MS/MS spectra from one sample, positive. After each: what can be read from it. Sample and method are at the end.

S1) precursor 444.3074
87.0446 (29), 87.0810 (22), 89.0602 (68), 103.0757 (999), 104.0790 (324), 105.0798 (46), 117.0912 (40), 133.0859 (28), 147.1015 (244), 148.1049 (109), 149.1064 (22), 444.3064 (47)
Ion C20H44NO9+, likely [M+NH4]+ of C20H40O9; structure open. The selected precursor is its M+2 isotope peak. Confidence 0.70. Retention time: 225 s.

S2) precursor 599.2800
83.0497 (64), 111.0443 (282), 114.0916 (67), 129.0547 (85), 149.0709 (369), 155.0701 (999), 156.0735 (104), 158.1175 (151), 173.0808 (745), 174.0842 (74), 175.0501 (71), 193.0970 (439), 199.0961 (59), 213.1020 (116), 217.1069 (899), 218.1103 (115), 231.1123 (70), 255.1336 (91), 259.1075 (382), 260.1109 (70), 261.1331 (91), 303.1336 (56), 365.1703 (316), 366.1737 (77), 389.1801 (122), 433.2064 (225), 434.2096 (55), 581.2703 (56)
Ranked ion formulas (unconfirmed): C28H43N2O12+ (94% of fragment height). Assuming C28H43N2O12+: assigned ions: 581.2703 C28H41N2O11+, 365.1703 C18H25N2O6+, 303.1336 C16H19N2O4+, 261.1331 C12H21O6+, 259.1075 C14H15N2O3+, 255.1336 C12H19N2O4+, 231.1123 C13H15N2O2+, 217.1069 C10H17O5+, 213.1020 C13H13N2O+, 199.0961 C10H15O4+, 193.0970 C10H13N2O2+, 175.0501 C9H7N2O2+, 173.0808 C8H13O4+, 158.1175 C8H16NO2+, 149.0709 C8H9N2O+, 129.0547 C6H9O3+, 114.0916 C6H12NO+, 111.0443 C6H7O2+, 83.0497 C5H7O+. Retention time: 225 s.

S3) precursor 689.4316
85.0654 (236, C5H9O+), 87.0446 (582, C4H7O2+), 88.0487 (24), 89.0602 (321, C4H9O2+), 103.0757 (999, C5H11O2+), 104.0791 (60), 117.0912 (163, C6H13O2+), 129.0910 (270, C7H13O2+), 130.0959 (21), 131.0719 (21), 133.0860 (163, C6H13O3+), 147.1015 (271, C7H15O3+), 149.0731 (24), 155.0702 (50), 161.1192 (22), 173.0833 (23), 173.1172 (78, C9H17O3+), 177.1118 (44, C8H17O4+), 193.0999 (28), 217.1105 (25), 447.3478 (27)
Best ion formula, uncertain: C32H65O15+. Confidence 0.86. Retention time: 225 s.

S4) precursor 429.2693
87.0445 (59, C4H7O2+), 89.0602 (928, C4H9O2+), 90.0634 (44), 103.0757 (999, C5H11O2+ (*CCOCCOC)), 104.0789 (62), 107.0705 (27), 117.0910 (23), 133.0859 (488, C6H13O3+), 134.0893 (32), 147.1015 (243, C7H15O3+ (*CCOCCOCCOC)), 148.1046 (22), 149.0708 (29), 177.1120 (80, C8H17O4+), 219.0762 (23)
[M+H]+ of C19H40O10, probably nonaethylene glycol monomethyl ether, COCCOCCOCCOCCOCCOCCOCCOCCOCCO. Class: Organooxygen compounds. Confidence 0.76. Retention time: 226 s.
Structure candidates for C19H40O10 [M+H]+, most likely first: nonaethylene glycol monomethyl ether, COCCOCCOCCOCCOCCOCCOCCOCCOCCO: 0.76; other: 0.24

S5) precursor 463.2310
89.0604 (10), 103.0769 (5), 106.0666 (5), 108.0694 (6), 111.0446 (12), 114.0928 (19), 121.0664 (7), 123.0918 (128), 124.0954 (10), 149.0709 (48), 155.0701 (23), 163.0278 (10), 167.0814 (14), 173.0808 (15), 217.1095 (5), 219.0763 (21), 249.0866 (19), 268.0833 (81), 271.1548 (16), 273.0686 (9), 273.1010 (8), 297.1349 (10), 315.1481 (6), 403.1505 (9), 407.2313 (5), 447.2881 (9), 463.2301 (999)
Best ion formula, uncertain: C20H40KO9+. This ion alone may not settle the call. Retention time: 226 s.

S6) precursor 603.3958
87.0446 (78, C4H7O2+), 87.0810 (222, C5H11O+), 89.0602 (747, C4H9O2+), 90.0636 (36), 103.0757 (999, C5H11O2+), 104.0791 (54), 107.0707 (20), 117.0912 (133, C6H13O2+), 131.1067 (264, C7H15O2+), 132.1098 (22), 133.0860 (158, C6H13O3+), 147.1015 (267, C7H15O3+), 175.1329 (62, C9H19O3+), 177.1123 (50, C8H17O4+), 195.0504 (26), 447.3462 (24)
Best ion formula, uncertain: C28H59O13+. Class: Organooxygen compounds. Confidence 0.79. Retention time: 227 s.

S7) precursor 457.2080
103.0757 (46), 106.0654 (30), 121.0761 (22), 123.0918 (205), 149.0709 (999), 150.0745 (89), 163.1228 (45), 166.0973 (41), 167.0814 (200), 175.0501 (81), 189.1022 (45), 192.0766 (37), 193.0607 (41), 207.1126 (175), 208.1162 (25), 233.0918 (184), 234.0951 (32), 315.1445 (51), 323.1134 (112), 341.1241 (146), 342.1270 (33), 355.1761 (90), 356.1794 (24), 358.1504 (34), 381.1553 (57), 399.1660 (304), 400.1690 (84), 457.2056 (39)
The ion is C20H34NaO10+. This ion alone may not settle the call. Some main peaks are unassigned, so the spectrum may be mixed. Retention time: 227 s.

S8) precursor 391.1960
83.0497 (32), 83.0861 (213, C6H11+), 89.0602 (67, C4H9O2+), 101.0602 (32), 103.0757 (49, C5H11O2+), 111.0443 (95, C6H7O2+), 113.0600 (999, C6H9O2+), 114.0633 (70), 114.0914 (49), 129.0547 (39), 149.0233 (495, C8H5O3+), 149.0709 (43), 150.0265 (49), 155.0702 (309), 156.0735 (40), 158.1175 (50), 167.0338 (46, C8H7O4+), 173.0808 (163, C8H13O4+), 175.0500 (39), 175.0973 (31), 193.0607 (154), 211.0713 (51), 217.1069 (136, C10H17O5+), 219.0764 (63), 229.0819 (35), 261.1328 (65, C12H21O6+), 268.0835 (133), 293.1491 (40)
Best ion formula, uncertain: C18H31O9+. This ion alone may not settle the call. Confidence 0.57. Retention time: 228 s.

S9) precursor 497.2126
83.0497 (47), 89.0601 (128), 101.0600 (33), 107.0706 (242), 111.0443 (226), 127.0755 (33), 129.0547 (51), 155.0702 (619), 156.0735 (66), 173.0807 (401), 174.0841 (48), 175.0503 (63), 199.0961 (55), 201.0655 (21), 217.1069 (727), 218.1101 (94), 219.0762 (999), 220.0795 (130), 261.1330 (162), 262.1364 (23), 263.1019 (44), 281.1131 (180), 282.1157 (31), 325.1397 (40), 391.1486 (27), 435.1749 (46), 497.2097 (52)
Probably not a sample metabolite as such: magnesium adduct ion, MgC17H37N4O9S+. Confidence 0.82. Retention time: 228 s.

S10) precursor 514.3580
87.0446 (42, C4H7O2+), 89.0602 (159, C4H9O2+), 103.0757 (999, C5H11O2+), 104.0790 (43), 107.0706 (133, C4H11O3+), 111.0443 (96, C6H7O2+), 114.0915 (37), 117.0913 (59, C6H13O2+), 133.0859 (50, C6H13O3+), 147.1014 (293, C7H15O3+), 155.0701 (274), 156.0735 (24), 158.1171 (41, C8H16NO2+), 173.0808 (201, C8H13O4+), 199.0962 (26), 217.1068 (431, C10H17O5+), 218.1099 (57), 219.0762 (479), 220.0796 (66), 261.1331 (114, C12H21O6+), 281.1128 (205), 282.1165 (36), 323.1703 (46), 391.1509 (32), 435.1746 (33), 497.2127 (140), 498.2156 (41), 514.3581 (475, precursor)
Best ion formula, uncertain: C24H52NO10+. This ion alone may not settle the call. Confidence 0.80. Retention time: 228 s.

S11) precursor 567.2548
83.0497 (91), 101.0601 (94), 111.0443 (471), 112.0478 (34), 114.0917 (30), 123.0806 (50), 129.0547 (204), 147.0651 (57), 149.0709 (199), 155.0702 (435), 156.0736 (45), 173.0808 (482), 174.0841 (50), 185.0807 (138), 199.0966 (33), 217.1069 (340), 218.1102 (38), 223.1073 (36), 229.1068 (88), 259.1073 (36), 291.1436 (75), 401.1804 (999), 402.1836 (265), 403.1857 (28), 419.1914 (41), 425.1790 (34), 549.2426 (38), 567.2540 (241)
Ranked ion formulas (unconfirmed): C27H39N2O11+ (95% of fragment height). Retention time: 229 s.

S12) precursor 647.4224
87.0444 (82, C4H7O2+), 87.0809 (215, C5H11O+), 89.0602 (805, C4H9O2+), 90.0635 (36), 103.0757 (999, C5H11O2+), 104.0791 (52), 107.0704 (20), 111.0442 (24), 114.0915 (30), 117.0912 (152, C6H13O2+), 131.1066 (298, C7H15O2+), 132.1102 (26), 133.0860 (163, C6H13O3+), 147.1014 (280, C7H15O3+), 148.1050 (23), 149.0708 (44), 155.0701 (101), 158.1178 (37), 173.0812 (32), 175.1328 (68, C9H19O3+), 177.1122 (58, C8H17O4+), 193.0970 (23), 195.0502 (21), 217.1068 (42, C10H17O5+), 219.0760 (28), 447.3442 (25)
Best ion formula, uncertain: C30H63O14+. Confidence 0.55. Retention time: 230 s.
Structure candidates for C30H62O14 [M+H]+, most likely first: CCCOCCOCCOCCOCCOCCOCCOCCOCCOCCOCCOCCOCCOCCOC: 0.08; COCCOCCOCCOCCOCCOCCOCCOCCOCCOCCOCCOCCOCCOC(C)C (in silico): 0.04; other: 0.88

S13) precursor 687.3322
83.0496 (54, C5H7O+), 111.0442 (207, C6H7O2+), 129.0546 (57, C6H9O3+), 149.0708 (280, C8H9N2O+), 155.0701 (999), 156.0734 (94), 173.0807 (368, C8H13O4+), 175.0501 (52, C9H7N2O2+), 175.0865 (52), 193.0969 (301, C10H13N2O2+), 213.1019 (90, C13H13N2O+), 215.1178 (42, C13H15N2O+), 217.1068 (531, C10H17O5+), 218.1101 (58), 231.1124 (60, C13H15N2O2+), 255.1334 (50, C12H19N2O4+), 259.1073 (309, C14H15N2O3+), 260.1106 (51), 261.1329 (142, C12H21O6+), 303.1334 (51, C16H19N2O4+), 365.1701 (198, C18H25N2O6+), 366.1735 (48), 389.1799 (57), 433.2063 (270), 434.2096 (69), 477.2319 (40), 581.2701 (47, C28H41N2O11+), 687.3316 (64, precursor)
Best ion formula, uncertain: C32H51N2O14+. Confidence 0.85. Retention time: 230 s.

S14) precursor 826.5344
87.0445 (31), 89.0602 (114, C4H9O2+), 103.0757 (999, C5H11O2+), 104.0790 (46), 117.0913 (44, C6H13O2+), 133.0861 (57, C6H13O3+), 147.1015 (370, C7H15O3+), 148.1070 (32), 191.1302 (22), 219.0762 (59)
Best ion formula, uncertain: C37H80NO18+. Confidence 0.63. Retention time: 231 s.
Structure candidates for C37H76O18 [M+NH4]+, most likely first: CCOCCOCCOCCOCCOCCOCCOCCOCCOCCOCCOCCOCCOCCOCCOCCOCCOCCOC: 0.13; other: 0.87

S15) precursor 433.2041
83.0497 (71, C5H7O+), 87.0445 (28), 89.0602 (51, C4H9O2+), 101.0600 (20), 103.0757 (46, C5H11O2+), 111.0443 (163, C6H7O2+), 113.0599 (26), 114.0916 (37), 127.0754 (45, C7H11O2+), 129.0547 (45, C6H9O3+), 133.0859 (24), 149.0710 (23), 155.0701 (999), 156.0735 (95), 158.1174 (38), 173.0807 (216, C8H13O4+), 174.0840 (23), 199.0963 (22), 217.1068 (167, C10H17O5+), 218.1102 (21), 233.0528 (28), 261.1326 (29), 333.1415 (21), 345.1537 (21), 389.1802 (83, C18H29O9+), 433.2032 (308, precursor)
[M+H]+ of C20H32O10; best candidate, uncertain: 1,4,7,14,17,20-hexaoxacyclohexacosane-8,13,21,26-tetrone, O=C1CCCCC(=O)OCCOCCOC(=O)CCCCC(=O)OCCOCCO1. Class: Carboxylic acids and derivatives. Confidence 0.66. Retention time: 231 s.
Structure candidates for C20H32O10 [M+H]+, most likely first: 1,4,7,14,17,20-hexaoxacyclohexacosane-8,13,21,26-tetrone, O=C1CCCCC(=O)OCCOCCOC(=O)CCCCC(=O)OCCOCCO1: 0.66; other: 0.34

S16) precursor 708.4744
87.0445 (65, C4H7O2+), 87.0809 (277, C5H11O+), 89.0602 (797, C4H9O2+), 90.0633 (35), 103.0757 (999, C5H11O2+), 104.0790 (46), 107.0705 (31), 117.0912 (160, C6H13O2+), 131.1067 (382, C7H15O2+), 132.1102 (26), 133.0858 (159, C6H13O3+), 147.1014 (320, C7H15O3+), 148.1048 (23), 161.1172 (37), 175.1328 (139, C9H19O3+), 177.1120 (61, C8H17O4+), 219.0762 (22), 405.1648 (31), 447.3438 (21), 473.1984 (56), 475.2033 (30), 543.2401 (39), 561.2511 (126), 562.2540 (29), 621.2593 (21), 708.4727 (158, precursor)
Ion C32H70NO15+, likely [M+NH4]+ of C32H66O15; structure open. Class: Organooxygen compounds. Confidence 0.73. Retention time: 231 s.

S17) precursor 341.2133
87.0445 (36), 89.0602 (870, C4H9O2+), 90.0634 (44), 103.0757 (999, C5H11O2+), 104.0790 (63), 107.0706 (20), 123.0919 (25), 133.0859 (415, C6H13O3+), 134.0894 (30), 147.1014 (229, C7H15O3+), 149.0710 (53), 155.0703 (27), 177.1122 (76, C8H17O4+), 193.0971 (24), 270.1210 (161)
[M+H]+ of C15H32O8; a weak lead is COCCOCCOCCOCCOCCOCCOCCO or something close to it. Class: Organooxygen compounds. Confidence 0.52. Retention time: 232 s.
Structure candidates for C15H32O8 [M+H]+, most likely first: COCCOCCOCCOCCOCCOCCOCCO: 0.49; other: 0.51

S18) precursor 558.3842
87.0445 (52, C4H7O2+), 89.0602 (134, C4H9O2+), 103.0757 (999, C5H11O2+), 104.0790 (52), 111.0444 (24), 117.0911 (77, C6H13O2+), 129.0911 (27), 131.1068 (26), 133.0859 (72, C6H13O3+), 147.1015 (334, C7H15O3+), 149.0711 (23), 155.0702 (73), 158.1178 (22), 173.0807 (39), 217.1068 (44, C10H17O5+), 219.0762 (83), 261.1335 (52, C12H21O6+), 281.1133 (21), 473.1988 (31), 558.3842 (657, precursor)
Ion C26H56NO11+, likely [M+NH4]+ of C26H52O11; structure open. Confidence 0.86. Retention time: 232 s.
Structure candidates, most likely first: COCCOCCOCCOCCOCCOCCOCCOCCOCCCCC(=O)OC(C)(C)C as [M+NH4]+ (in silico): 0.08; CCCNCCOCCOCCOCCOCCOCCOCCOCCOCCOCCOCCOC as [M+H]+: 0.07; COCCOCCOCCOCCOCCOCCOCCOCCOC(C)C(=O)OC(C)CC(C)C as [M+NH4]+: 0.03; other: 0.82

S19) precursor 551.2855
83.0505 (6, C5H7O+), 89.0612 (9, C4H9O2+), 111.0443 (34, C6H7O2+), 114.0915 (14), 123.0918 (24), 129.0561 (6, C6H9O3+), 149.0709 (18), 155.0703 (41), 158.1197 (6), 173.0807 (20, C8H13O4+), 183.0652 (8, C9H11O4+), 201.0756 (22, C9H13O5+), 217.1067 (19, C10H17O5+), 219.0795 (5), 247.0811 (16, C10H15O7+), 261.1333 (12, C12H21O6+), 273.0691 (6), 273.0964 (109, C12H17O7+), 274.0993 (18), 495.2875 (7), 551.2823 (999, precursor)
Ion C24H48KO11+, likely [M+K]+ of C24H48O11; structure open. This ion alone may not settle the call. Confidence 0.74. Retention time: 232 s.

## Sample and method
Species: Homo sapiens
MS platform: Q Exactive
Preparation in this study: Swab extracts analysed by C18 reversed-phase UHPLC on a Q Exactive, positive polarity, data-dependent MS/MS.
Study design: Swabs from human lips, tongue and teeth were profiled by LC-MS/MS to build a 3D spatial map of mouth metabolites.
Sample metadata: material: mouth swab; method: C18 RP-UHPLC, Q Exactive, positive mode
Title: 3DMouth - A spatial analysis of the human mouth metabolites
Keywords: Human, Swab, Mouth, Teeth
